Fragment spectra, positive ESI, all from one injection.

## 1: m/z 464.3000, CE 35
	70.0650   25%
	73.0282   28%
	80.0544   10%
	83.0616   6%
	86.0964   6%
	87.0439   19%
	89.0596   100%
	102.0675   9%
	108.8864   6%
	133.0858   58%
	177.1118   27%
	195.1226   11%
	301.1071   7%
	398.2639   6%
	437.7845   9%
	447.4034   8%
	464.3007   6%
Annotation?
The ion is C26H42NO6+. This scan alone may not settle the call. Estimated probability 0.90. Eluted at 1.6 min.
Assigned peaks: 70.0650 C4H8N+; 73.0282 C3H5O2+; 86.0964 C5H12N+; 87.0439 C4H7O2+; 195.1226 C8H19O5+; 464.3007 C26H42NO6+ (precursor)

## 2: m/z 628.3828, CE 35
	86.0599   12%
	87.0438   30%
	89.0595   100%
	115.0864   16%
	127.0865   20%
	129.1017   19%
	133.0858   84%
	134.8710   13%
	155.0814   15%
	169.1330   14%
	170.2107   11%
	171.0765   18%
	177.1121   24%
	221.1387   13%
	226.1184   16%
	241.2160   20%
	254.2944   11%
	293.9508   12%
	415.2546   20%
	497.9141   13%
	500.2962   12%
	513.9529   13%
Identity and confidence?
Low-mass fragments fit 171.0765 C7H11N2O3+, 155.0814 C7H11N2O2+, 127.0865 C6H11N2O+, 115.0864 C5H11N2O+, 89.0595 C4H9O2+, 87.0438 C4H7O2+, 86.0599 C4H8NO+. Commonly read as 89.0595 (polyethylene glycol unit), though other structures fit. The spectrum may be mixed. Eluted at 1.6 min.

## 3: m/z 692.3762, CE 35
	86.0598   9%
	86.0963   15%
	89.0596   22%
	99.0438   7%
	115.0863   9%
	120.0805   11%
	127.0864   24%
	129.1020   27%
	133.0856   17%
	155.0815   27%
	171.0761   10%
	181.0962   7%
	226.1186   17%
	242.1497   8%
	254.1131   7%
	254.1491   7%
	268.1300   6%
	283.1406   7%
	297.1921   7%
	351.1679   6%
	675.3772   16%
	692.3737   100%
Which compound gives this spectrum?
Low-mass fragments fit 171.0761 C7H11N2O3+, 155.0815 C7H11N2O2+, 129.1020 C6H13N2O+, 127.0864 C6H11N2O+, 120.0805 C8H10N+, 115.0863 C5H11N2O+, 99.0438 C5H7O2+, 89.0596 C4H9O2+, 86.0963 C5H12N+, 86.0598 C4H8NO+. Commonly read as 120.0805 (phenylalanine immonium), 89.0596 (polyethylene glycol unit), 86.0963 (leucine or isoleucine immonium), though other structures fit. The spectrum may be mixed. Eluted at 1.6 min.

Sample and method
Species: Homo sapiens
Instrument: Obitrap ID-X Tribrid
Study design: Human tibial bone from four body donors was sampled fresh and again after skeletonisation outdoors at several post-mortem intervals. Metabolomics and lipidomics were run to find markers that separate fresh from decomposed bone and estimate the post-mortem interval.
This injection: clinical group: deceased body donor; decomposition stage: Fresh; material: tibial bone; method: reversed-phase C18, positive ESI, lipidomics; time: 2-10 days (fresh, pre-placement)
Project: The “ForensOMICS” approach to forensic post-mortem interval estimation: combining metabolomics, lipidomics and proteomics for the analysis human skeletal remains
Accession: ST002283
